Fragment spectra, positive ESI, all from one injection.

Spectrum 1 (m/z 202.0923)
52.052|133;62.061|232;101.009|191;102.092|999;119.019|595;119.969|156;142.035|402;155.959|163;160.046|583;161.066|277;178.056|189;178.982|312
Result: Losses from the precursor: C3H6 to 160.046. Formula: undetermined. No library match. The spectrum may be mixed. Elutes at 0.1 min. CE 30.

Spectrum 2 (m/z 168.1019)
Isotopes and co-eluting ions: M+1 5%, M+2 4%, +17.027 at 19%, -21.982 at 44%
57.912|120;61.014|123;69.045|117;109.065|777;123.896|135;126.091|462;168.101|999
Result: Ion formula C9H14NO2+; adduct and structure open. Elutes at 0.1 min. CE 30.
Chance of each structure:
p-Tolyl acetate, CC(=O)Oc1ccc(C)cc1 as [M+NH4]+, p=30%
M-tolyl acetate, CC(=O)Oc1cccc(C)c1 as [M+NH4]+, p=5%
N-[(Z)-(2-oxocyclohexylidene)methyl]acetamide, CC(=O)NC=C1CCCCC1=O as [M+H]+, p=4%
something else, p=61%
Peak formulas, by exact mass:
168.101 = C9H14NO2+ (precursor)
126.091 = C7H12NO+ (loss of C2H2O)
109.065 = C7H9O+ (loss of C2H5NO)

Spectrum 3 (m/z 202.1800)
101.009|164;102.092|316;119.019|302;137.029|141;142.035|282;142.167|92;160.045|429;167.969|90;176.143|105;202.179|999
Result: Best ion formula, uncertain: C11H24NO2+. Some main peaks are unassigned, so the spectrum may be mixed. The spectrum may be mixed. Elutes at 0.1 min. CE 30.

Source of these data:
Organism: Homo sapiens
MS platform: Thermo Q Exactive Orbitrap
Material: cultured CD34+-derived reticulocytes
Method: lipidomics, positive mode
Extract: MeOH:MeCN:H2O (5:3:2)
Dataset: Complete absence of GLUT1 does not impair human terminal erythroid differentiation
